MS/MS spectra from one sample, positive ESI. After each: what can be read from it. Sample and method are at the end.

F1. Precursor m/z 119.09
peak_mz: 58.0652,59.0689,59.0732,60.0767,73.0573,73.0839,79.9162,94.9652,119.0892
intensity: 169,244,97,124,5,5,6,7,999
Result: Best ion formula, uncertain: C5H12NO2+. The selected precursor is its M+1 isotope peak. Eluted at 601 s.

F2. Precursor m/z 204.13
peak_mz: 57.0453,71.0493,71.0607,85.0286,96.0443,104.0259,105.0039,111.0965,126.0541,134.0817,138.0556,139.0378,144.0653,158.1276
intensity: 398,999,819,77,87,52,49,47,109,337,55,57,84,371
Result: Small ions: 71.0607 C3H7N2+. Formula: undetermined. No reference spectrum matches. Eluted at 603 s.

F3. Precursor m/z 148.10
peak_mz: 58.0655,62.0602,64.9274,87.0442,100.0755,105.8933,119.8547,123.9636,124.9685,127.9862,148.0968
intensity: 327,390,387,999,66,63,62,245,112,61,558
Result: Formula: undetermined. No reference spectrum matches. Eluted at 604 s.

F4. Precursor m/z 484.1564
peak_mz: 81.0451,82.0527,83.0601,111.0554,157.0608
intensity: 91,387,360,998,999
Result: Small ions: 157.0608 C6H9N2O3+, 111.0554 C5H7N2O+, 83.0601 C4H7N2+, 81.0451 C4H5N2+. Formula: undetermined. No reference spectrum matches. Eluted at 604 s.

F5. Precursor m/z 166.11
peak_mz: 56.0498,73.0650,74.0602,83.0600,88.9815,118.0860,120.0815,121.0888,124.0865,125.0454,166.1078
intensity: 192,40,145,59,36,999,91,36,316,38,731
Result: Small ions: 124.0865 C6H10N3+, 83.0600 C4H7N2+. Formula: undetermined. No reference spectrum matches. Eluted at 605 s.

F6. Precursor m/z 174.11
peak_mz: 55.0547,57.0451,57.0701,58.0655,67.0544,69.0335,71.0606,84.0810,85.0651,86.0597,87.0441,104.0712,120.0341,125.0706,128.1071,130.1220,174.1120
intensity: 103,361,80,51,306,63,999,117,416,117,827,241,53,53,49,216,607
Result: Formula: undetermined. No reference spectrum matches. Eluted at 606 s.

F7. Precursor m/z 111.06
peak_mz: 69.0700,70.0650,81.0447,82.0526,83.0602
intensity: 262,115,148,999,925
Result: Formula: undetermined. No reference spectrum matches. Eluted at 606 s.

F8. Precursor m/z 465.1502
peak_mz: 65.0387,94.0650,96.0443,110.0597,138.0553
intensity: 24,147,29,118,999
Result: Small ions: 138.0553 C7H8NO2+, 110.0597 C6H8NO+, 94.0650 C6H8N+. Formula: undetermined. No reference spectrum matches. Eluted at 607 s.

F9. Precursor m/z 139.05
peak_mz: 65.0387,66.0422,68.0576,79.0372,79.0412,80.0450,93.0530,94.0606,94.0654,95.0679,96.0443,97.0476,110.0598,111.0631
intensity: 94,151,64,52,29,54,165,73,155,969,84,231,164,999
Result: Small ions: 96.0443 C5H6NO+, 65.0387 C5H5+. Formula: undetermined. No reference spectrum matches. Eluted at 608 s.

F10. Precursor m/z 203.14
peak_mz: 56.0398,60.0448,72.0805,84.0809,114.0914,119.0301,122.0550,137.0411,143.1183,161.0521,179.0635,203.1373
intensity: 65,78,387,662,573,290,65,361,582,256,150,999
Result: Small ions: 143.1183 C7H15N2O+, 114.0914 C6H12NO+, 84.0809 C5H10N+, 72.0805 C4H10N+, 60.0448 C2H6NO+. Possible markers: 84.0809 (lysine or pipecolate immonium). Formula: undetermined. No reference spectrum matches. Eluted at 609 s.

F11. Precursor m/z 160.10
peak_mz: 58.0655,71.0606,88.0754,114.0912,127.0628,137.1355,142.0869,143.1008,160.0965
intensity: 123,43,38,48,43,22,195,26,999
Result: Formula: undetermined. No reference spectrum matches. Eluted at 609 s.

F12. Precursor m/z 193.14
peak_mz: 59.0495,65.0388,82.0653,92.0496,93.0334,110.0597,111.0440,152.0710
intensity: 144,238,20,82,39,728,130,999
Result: Formula: undetermined. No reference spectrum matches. Eluted at 610 s.

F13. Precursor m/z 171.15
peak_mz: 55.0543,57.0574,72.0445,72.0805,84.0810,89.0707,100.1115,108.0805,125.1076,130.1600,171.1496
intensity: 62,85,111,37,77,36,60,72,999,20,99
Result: Small ions: 125.1076 C7H13N2+, 84.0810 C5H10N+, 72.0445 C3H6NO+, 55.0543 C4H7+. Formula: undetermined. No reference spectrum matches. Eluted at 610 s.

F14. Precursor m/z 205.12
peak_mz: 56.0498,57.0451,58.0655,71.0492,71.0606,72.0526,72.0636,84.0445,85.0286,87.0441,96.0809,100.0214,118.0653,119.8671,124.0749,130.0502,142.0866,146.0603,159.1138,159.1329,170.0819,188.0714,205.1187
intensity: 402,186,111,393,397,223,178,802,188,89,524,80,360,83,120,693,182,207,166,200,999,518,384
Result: Small ions: 142.0866 C7H12NO2+, 130.0502 C5H8NO3+, 96.0809 C6H10N+, 87.0441 C4H7O2+, 85.0286 C4H5O2+, 84.0445 C4H6NO+, 71.0606 C3H7N2+, 71.0492 C4H7O+, 58.0655 C3H8N+, 57.0451 C2H5N2+, 56.0498 C3H6N+. Possible markers: 84.0445 (glutamate or glutamine fragment). Formula: undetermined. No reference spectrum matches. Eluted at 611 s.

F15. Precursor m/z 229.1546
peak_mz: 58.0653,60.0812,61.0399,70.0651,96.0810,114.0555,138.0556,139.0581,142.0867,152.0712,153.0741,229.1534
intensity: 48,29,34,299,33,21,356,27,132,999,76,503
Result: Small ions: 142.0867 C7H12NO2+, 70.0651 C4H8N+. Possible markers: 70.0651 (proline immonium). Formula: undetermined. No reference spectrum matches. Eluted at 611 s.

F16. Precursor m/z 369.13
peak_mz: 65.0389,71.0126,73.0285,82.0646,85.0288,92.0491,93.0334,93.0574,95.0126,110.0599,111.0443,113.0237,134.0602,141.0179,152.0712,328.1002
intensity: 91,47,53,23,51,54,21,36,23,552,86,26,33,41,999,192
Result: Small ions: 111.0443 C6H7O2+, 110.0599 C6H8NO+, 92.0491 C6H6N+, 85.0288 C4H5O2+, 73.0285 C3H5O2+, 65.0389 C5H5+. Formula: undetermined. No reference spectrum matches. Eluted at 611 s.

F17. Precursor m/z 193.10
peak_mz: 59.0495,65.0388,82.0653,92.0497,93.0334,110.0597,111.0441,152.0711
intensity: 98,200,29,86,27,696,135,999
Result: Small ions: 65.0388 C5H5+, 59.0495 C3H7O+. Formula: undetermined. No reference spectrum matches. Eluted at 612 s.

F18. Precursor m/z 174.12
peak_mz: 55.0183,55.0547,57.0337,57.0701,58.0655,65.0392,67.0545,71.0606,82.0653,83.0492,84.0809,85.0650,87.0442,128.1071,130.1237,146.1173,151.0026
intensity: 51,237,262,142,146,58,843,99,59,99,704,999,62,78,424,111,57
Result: Formula: undetermined. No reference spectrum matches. Eluted at 612 s.

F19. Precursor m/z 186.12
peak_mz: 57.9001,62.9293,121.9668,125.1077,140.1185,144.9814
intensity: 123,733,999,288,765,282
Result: Small ions: 125.1077 C7H13N2+. Formula: undetermined. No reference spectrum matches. Eluted at 613 s.

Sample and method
Organism or sample type: Homo sapiens
Instrument: Q Exactive
This injection: material: urine; smoking: ExSmoker; clinical group: resistant hypertension patients; extract: chloroform/methanol/water (1:3:1); method: pHILIC, Q Exactive, positive mode MS/MS
Study: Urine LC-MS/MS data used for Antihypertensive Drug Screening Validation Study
